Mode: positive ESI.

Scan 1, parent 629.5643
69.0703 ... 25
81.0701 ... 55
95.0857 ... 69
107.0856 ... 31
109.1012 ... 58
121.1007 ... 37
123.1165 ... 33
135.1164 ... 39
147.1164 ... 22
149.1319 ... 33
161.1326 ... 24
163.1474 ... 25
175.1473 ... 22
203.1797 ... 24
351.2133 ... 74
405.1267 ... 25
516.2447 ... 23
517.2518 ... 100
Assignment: By mass alone: 161.1326 C12H17+, 149.1319 C11H17+, 147.1164 C11H15+, 135.1164 C10H15+, 123.1165 C9H15+, 121.1007 C9H13+, 109.1012 C8H13+, 107.0856 C8H11+, 95.0857 C7H11+, 81.0701 C6H9+. Eluted at 21.4 min.

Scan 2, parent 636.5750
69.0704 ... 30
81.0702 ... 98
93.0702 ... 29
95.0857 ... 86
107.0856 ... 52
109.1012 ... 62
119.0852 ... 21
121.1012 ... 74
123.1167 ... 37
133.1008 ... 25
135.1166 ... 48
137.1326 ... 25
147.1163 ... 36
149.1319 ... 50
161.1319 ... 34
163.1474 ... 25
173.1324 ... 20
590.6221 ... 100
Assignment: By mass alone: 173.1324 C13H17+, 161.1319 C12H17+, 149.1319 C11H17+, 147.1163 C11H15+, 137.1326 C10H17+, 135.1166 C10H15+, 133.1008 C10H13+, 123.1167 C9H15+, 121.1012 C9H13+, 119.0852 C9H11+, 109.1012 C8H13+, 107.0856 C8H11+, 95.0857 C7H11+, 93.0702 C7H9+, 81.0702 C6H9+. Eluted at 20.8 min.

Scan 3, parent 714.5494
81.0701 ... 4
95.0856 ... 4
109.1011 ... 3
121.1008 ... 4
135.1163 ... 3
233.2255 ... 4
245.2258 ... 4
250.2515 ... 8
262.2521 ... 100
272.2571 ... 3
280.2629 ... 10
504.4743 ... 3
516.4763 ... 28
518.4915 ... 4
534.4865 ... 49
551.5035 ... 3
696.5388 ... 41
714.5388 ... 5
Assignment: Ion C40H76NO9+, likely [M+H]+ of C40H75NO9; structure open. Likely class: Sphingolipids. Confidence 0.96. Eluted at 21.1 min.
Assigned peaks: 121.1008 = C9H13+; 262.2521 = C18H32N+; 280.2629 = C18H34NO+; 516.4763 = C34H62NO2+ loss of C6H14O7; 534.4865 = C34H64NO3+ loss of C6H12O6; 696.5388 = C40H74NO8+ loss of H2O

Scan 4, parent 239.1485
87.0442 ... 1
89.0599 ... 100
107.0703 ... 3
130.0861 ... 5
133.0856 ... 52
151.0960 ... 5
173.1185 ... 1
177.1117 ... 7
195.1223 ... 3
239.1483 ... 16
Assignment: Likely pentaethylene glycol, OCCOCCOCCOCCOCCO (C10H22O6, [M+H]+). Likely class: Organooxygen compounds. Confidence 0.90. Eluted at 20.5 min.
Possible structures for C10H22O6 [M+H]+ (probability): pentaethylene glycol, OCCOCCOCCOCCOCCO (0.90); other (0.10)
Assigned peaks: 89.0599 = C4H9O2+ loss of C6H14O4; 133.0856 = C6H13O3+ loss of C4H10O3; 151.0960 = C6H15O4+ loss of C4H8O2; 177.1117 = C8H17O4+ loss of C2H6O2; 239.1483 = C10H23O6+ precursor

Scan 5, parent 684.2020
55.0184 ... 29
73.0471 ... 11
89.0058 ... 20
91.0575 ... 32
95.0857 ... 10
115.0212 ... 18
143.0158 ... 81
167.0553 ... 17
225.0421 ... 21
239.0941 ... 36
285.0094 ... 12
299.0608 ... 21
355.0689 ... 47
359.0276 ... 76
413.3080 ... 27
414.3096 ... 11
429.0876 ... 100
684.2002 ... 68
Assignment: Reads as siloxane background ion. Confidence 0.95. Eluted at 20.6 min.

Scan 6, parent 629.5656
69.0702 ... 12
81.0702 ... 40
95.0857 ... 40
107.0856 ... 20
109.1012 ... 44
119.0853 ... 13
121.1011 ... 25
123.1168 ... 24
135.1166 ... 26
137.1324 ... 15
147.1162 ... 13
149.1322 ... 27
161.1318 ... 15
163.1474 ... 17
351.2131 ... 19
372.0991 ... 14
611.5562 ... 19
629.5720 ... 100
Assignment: Losses from the precursor: H2O to 611.5562. By mass alone: 149.1322 C11H17+, 147.1162 C11H15+, 137.1324 C10H17+, 135.1166 C10H15+, 123.1168 C9H15+, 121.1011 C9H13+, 119.0853 C9H11+, 109.1012 C8H13+, 107.0856 C8H11+, 95.0857 C7H11+, 81.0702 C6H9+, 69.0702 C5H9+. Eluted at 20.6 min.

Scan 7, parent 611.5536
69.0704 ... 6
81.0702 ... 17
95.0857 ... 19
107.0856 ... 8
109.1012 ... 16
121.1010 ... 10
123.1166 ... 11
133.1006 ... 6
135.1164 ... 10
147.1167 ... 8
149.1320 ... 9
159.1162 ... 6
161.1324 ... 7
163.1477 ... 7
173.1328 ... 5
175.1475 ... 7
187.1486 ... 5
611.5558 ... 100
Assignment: Candidate ion formulas, none certain: C45H71+ 0.57. Under C45H71+: fragment formulas: 187.1486 C14H19+, 175.1475 C13H19+, 173.1328 C13H17+, 163.1477 C12H19+, 161.1324 C12H17+, 159.1162 C12H15+, 149.1320 C11H17+, 147.1167 C11H15+, 135.1164 C10H15+, 133.1006 C10H13+, 123.1166 C9H15+, 121.1010 C9H13+, 109.1012 C8H13+, 107.0856 C8H11+, 95.0857 C7H11+, 81.0702 C6H9+, 69.0704 C5H9+. Eluted at 20.3 min.

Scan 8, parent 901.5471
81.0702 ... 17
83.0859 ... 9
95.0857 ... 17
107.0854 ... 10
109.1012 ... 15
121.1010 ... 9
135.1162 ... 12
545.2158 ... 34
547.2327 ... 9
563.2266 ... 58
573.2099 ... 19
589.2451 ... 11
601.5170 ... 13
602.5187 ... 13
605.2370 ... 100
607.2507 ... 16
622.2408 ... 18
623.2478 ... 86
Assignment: Tentative composition C55H73N4O7+. Confidence 0.64. Eluted at 21.5 min.
Possible structures for C55H72N4O7 [M+H]+ (probability): C=Cc1c(C)c2cc3nc(c4c5[nH]c(cc6nc(cc1[nH]2)C(C=O)=C6CC)c(C)c5C(=O)C4(O)C(=O)OC)C(CCC(=O)OCC=C(C)CCCC(C)CCCC(C)CCCC(C)C)C3C (0.24); other (0.76)
Assigned peaks: 81.0702 = C6H9+; 83.0859 = C6H11+; 95.0857 = C7H11+; 107.0854 = C8H11+; 109.1012 = C8H13+; 121.1010 = C9H13+; 135.1162 = C10H15+; 545.2158 = C30H31N3O7+•; 547.2327 = C33H31N4O4+; 563.2266 = C33H31N4O5+; 589.2451 = C35H33N4O5+; 605.2370 = C35H33N4O6+; 622.2408 = C35H34N4O7+•; 623.2478 = C35H35N4O7+

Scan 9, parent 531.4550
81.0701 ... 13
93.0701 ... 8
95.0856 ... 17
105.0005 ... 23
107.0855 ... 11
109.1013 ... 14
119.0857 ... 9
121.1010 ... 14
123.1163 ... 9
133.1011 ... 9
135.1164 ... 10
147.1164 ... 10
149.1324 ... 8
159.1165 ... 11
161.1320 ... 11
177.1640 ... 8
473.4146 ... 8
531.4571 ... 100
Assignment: By mass alone: 161.1320 C12H17+, 159.1165 C12H15+, 149.1324 C11H17+, 147.1164 C11H15+, 135.1164 C10H15+, 133.1011 C10H13+, 123.1163 C9H15+, 121.1010 C9H13+, 119.0857 C9H11+, 109.1013 C8H13+, 107.0855 C8H11+, 95.0856 C7H11+, 93.0701 C7H9+, 81.0701 C6H9+. Candidate ion formulas, none certain: C30H63N2O3S+ 0.09. Eluted at 21.5 min.

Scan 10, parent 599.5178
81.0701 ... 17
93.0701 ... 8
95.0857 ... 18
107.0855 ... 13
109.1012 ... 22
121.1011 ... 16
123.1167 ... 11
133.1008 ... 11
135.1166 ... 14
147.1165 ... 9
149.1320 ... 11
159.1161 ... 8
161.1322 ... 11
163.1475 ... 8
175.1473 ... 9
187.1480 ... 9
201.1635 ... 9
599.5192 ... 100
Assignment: Candidate ion formulas, none certain: C43H67O+ 0.71. Under C43H67O+: fragments: 201.1635 C15H21+, 187.1480 C14H19+, 175.1473 C13H19+, 163.1475 C12H19+, 161.1322 C12H17+, 159.1161 C12H15+, 149.1320 C11H17+, 147.1165 C11H15+, 135.1166 C10H15+, 133.1008 C10H13+, 123.1167 C9H15+, 121.1011 C9H13+, 109.1012 C8H13+, 107.0855 C8H11+, 95.0857 C7H11+, 93.0701 C7H9+, 81.0701 C6H9+. Eluted at 20.6 min.

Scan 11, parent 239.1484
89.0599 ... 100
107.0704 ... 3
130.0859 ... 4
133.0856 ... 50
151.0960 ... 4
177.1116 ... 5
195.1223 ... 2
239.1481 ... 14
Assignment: Likely pentaethylene glycol, OCCOCCOCCOCCOCCO (C10H22O6, [M+H]+). Likely class: Organooxygen compounds. Confidence 0.90. Eluted at 21.1 min.
Possible structures for C10H22O6 [M+H]+ (probability): pentaethylene glycol, OCCOCCOCCOCCOCCO (0.90); other (0.10)
Assigned peaks: 89.0599 = C4H9O2+ loss of C6H14O4; 133.0856 = C6H13O3+ loss of C4H10O3; 177.1116 = C8H17O4+ loss of C2H6O2; 239.1481 = C10H23O6+ precursor

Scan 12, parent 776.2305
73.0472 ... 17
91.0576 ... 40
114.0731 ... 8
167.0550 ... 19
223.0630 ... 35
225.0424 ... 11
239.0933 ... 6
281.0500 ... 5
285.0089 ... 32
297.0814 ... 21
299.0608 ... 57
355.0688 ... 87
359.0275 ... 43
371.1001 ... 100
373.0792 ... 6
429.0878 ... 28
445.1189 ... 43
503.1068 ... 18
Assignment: Reads as siloxane background ion. Confidence 0.95. Eluted at 21.2 min.

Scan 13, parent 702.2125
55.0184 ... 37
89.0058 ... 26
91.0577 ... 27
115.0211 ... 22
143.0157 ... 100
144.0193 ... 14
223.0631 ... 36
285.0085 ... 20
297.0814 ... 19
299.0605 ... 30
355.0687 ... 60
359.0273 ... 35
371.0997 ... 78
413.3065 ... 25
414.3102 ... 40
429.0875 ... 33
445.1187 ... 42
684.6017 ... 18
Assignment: No confident match or formula. Eluted at 20.6 min.

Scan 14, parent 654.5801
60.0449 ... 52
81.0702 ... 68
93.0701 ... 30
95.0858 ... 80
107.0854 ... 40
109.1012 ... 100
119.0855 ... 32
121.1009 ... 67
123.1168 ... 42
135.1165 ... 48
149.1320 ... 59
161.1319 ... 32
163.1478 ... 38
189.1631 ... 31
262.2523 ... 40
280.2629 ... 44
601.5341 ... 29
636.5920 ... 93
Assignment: Tentative composition C43H76NO3+. This ion alone may not settle the call. Confidence 0.55. Eluted at 20.7 min.
Assigned peaks: 60.0449 = C2H6NO+; 81.0702 = C6H9+; 93.0701 = C7H9+; 95.0858 = C7H11+; 107.0854 = C8H11+; 109.1012 = C8H13+; 119.0855 = C9H11+; 121.1009 = C9H13+; 123.1168 = C9H15+; 135.1165 = C10H15+; 149.1320 = C11H17+; 161.1319 = C12H17+; 163.1478 = C12H19+; 189.1631 = C14H21+; 262.2523 = C18H32N+; 280.2629 = C18H34NO+; 601.5341 = C43H69O+ loss of 2 H2O + NH3

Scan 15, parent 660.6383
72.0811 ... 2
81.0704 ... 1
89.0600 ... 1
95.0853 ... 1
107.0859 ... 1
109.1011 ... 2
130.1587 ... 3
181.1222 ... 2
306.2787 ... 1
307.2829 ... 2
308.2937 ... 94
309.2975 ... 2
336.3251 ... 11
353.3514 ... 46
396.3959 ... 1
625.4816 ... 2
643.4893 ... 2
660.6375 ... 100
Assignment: Ion C42H82N3O2+, likely [M]+ of C42H82N3O2; structure open. Confidence 0.74. Eluted at 20.4 min.
Possible structures (probability): dimethyl-bis[2-[[(Z)-octadec-9-enoyl]amino]ethyl]azanium, CCCCCCCCC=CCCCCCCCC(=O)NCC[N+](C)(C)CCNC(=O)CCCCCCCC=CCCCCCCCC as [M]+ (0.24); CCCCCCCCC=CCCCCCCCC(=O)NCCN(CC)CCNC(=O)CCCCCCCC=CCCCCCCCC as [M+H]+ (0.05); other (0.71)
Assigned peaks: 308.2937 = C20H38NO+; 336.3251 = C22H42NO+; 353.3514 = C22H45N2O+; 660.6375 = C42H82N3O2+ precursor

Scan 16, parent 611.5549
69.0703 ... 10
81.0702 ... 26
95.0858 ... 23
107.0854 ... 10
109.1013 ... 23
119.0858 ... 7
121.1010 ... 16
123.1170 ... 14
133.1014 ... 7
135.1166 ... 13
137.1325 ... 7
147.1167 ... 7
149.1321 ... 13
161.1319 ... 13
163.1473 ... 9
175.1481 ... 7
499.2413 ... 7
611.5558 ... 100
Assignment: By mass alone: 161.1319 C12H17+, 149.1321 C11H17+, 147.1167 C11H15+, 137.1325 C10H17+, 135.1166 C10H15+, 133.1014 C10H13+, 123.1170 C9H15+, 121.1010 C9H13+, 119.0858 C9H11+, 109.1013 C8H13+, 107.0854 C8H11+, 95.0858 C7H11+, 81.0702 C6H9+, 69.0703 C5H9+. Candidate ion formulas, none certain: C45H71+ 0.24. Eluted at 21.2 min.

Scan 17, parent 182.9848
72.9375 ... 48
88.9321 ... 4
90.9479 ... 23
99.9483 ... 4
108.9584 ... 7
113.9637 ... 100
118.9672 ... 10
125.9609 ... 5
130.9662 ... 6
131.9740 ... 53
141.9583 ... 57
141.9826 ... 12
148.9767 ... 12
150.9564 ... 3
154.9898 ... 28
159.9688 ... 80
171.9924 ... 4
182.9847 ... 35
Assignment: Reads as inorganic or metal-containing ion. Confidence 0.80. Eluted at 20.9 min.

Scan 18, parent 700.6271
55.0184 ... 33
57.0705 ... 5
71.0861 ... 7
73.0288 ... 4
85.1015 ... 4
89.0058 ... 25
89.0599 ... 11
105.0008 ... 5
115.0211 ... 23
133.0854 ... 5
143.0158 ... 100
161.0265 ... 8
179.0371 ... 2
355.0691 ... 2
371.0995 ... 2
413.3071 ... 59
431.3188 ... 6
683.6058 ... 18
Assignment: By mass alone: 133.0854 C6H13O3+, 89.0599 C4H9O2+. Eluted at 21.3 min.

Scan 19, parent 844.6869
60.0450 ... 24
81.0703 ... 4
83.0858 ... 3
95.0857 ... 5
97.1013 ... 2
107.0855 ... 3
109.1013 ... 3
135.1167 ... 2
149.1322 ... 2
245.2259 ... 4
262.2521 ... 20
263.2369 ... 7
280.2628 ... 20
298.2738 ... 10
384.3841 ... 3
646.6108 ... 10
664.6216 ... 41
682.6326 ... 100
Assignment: A weak lead: HexCer 42:1;O4, C48H93NO10, [M+H]+. Confidence 0.52. Eluted at 21.0 min.
Assigned peaks: 60.0450 = C2H6NO+; 95.0857 = C7H11+; 262.2521 = C18H32N+; 263.2369 = C18H31O+; 280.2628 = C18H34NO+; 298.2738 = C18H36NO2+; 646.6108 = C42H80NO3+ loss of C6H14O7; 664.6216 = C42H82NO4+ loss of C6H12O6; 682.6326 = C42H84NO5+ loss of C6H10O5

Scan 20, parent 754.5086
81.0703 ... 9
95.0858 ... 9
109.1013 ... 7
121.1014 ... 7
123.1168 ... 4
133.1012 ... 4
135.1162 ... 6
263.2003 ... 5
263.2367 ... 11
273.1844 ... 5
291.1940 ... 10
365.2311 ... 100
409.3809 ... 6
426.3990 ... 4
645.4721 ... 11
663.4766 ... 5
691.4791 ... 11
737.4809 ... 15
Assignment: Ion C41H72NO11+, likely [M+NH4]+ of C41H68O11; structure open. Confidence 0.73. Eluted at 20.8 min.
Assigned peaks: 81.0703 = C6H9+; 95.0858 = C7H11+; 109.1013 = C8H13+; 121.1014 = C9H13+; 123.1168 = C9H15+; 133.1012 = C10H13+; 135.1162 = C10H15+; 263.2003 = C17H27O2+; 263.2367 = C18H31O+; 273.1844 = C18H25O2+; 365.2311 = C21H33O5+; 645.4721 = C39H65O7+ loss of C2H7NO4; 691.4791 = C40H67O9+ loss of CH5NO2; 737.4809 = C41H69O11+ loss of NH3

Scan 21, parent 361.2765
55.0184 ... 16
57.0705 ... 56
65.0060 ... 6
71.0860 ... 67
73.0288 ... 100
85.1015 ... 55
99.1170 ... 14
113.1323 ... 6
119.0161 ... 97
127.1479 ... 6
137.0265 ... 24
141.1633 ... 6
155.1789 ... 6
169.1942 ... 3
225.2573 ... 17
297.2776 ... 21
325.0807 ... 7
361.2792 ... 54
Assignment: By mass alone: 155.1789 C11H23+, 141.1633 C10H21+, 127.1479 C9H19+, 113.1323 C8H17+, 99.1170 C7H15+, 85.1015 C6H13+. Eluted at 20.8 min.

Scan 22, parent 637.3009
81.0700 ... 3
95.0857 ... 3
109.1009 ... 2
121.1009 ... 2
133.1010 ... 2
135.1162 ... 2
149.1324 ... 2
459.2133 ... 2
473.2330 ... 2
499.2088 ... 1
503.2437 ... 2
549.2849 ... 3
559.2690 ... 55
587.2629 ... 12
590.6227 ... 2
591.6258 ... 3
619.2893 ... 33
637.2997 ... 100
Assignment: Ion C37H41N4O6+, likely [M+H]+ of C37H40N4O6; structure open. Likely class: Tetrapyrroles and derivatives. Confidence 0.70. Eluted at 20.7 min.
Assigned peaks: 81.0700 = C6H9+; 95.0857 = C7H11+; 109.1009 = C8H13+; 121.1009 = C9H13+; 549.2849 = C34H37N4O3+ loss of C3H4O3; 559.2690 = C35H35N4O3+ loss of C2H6O3; 587.2629 = C36H35N4O4+ loss of CH6O2; 619.2893 = C37H39N4O5+ loss of H2O; 637.2997 = C37H41N4O6+ precursor

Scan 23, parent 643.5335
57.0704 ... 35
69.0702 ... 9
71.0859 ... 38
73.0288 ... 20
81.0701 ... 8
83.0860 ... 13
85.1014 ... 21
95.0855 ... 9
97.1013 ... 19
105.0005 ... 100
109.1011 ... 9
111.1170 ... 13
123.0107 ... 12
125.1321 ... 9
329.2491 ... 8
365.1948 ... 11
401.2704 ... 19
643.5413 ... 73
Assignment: By mass alone: 125.1321 C9H17+, 111.1170 C8H15+, 109.1011 C8H13+, 97.1013 C7H13+, 95.0855 C7H11+, 85.1014 C6H13+, 81.0701 C6H9+, 73.0288 C3H5O2+, 71.0859 C5H11+, 69.0702 C5H9+. Eluted at 20.8 min.

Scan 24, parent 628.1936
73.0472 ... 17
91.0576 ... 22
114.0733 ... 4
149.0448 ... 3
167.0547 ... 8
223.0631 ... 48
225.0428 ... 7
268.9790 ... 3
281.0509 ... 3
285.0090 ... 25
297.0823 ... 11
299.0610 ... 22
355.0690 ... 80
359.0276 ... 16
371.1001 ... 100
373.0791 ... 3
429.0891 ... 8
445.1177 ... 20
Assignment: Reads as siloxane background ion. Confidence 0.95. Eluted at 20.5 min.

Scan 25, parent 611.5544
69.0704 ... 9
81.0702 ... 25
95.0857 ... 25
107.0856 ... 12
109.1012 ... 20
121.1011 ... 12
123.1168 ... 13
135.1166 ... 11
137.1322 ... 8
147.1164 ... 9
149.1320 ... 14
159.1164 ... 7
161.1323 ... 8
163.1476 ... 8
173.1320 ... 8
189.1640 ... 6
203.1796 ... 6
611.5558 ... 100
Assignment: Candidate ion formulas, none certain: C45H71+ 0.71. Under C45H71+: peaks explained: 203.1796 C15H23+, 189.1640 C14H21+, 173.1320 C13H17+, 163.1476 C12H19+, 161.1323 C12H17+, 159.1164 C12H15+, 149.1320 C11H17+, 147.1164 C11H15+, 137.1322 C10H17+, 135.1166 C10H15+, 123.1168 C9H15+, 121.1011 C9H13+, 109.1012 C8H13+, 107.0856 C8H11+, 95.0857 C7H11+, 81.0702 C6H9+, 69.0704 C5H9+. Eluted at 20.7 min.

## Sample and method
Organism: Solanum
MS platform: Q Exactive Plus
Preparation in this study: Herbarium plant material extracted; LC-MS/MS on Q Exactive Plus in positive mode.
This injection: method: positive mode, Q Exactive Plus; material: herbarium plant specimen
Study: RFA Herbarium Solanum samples 2018
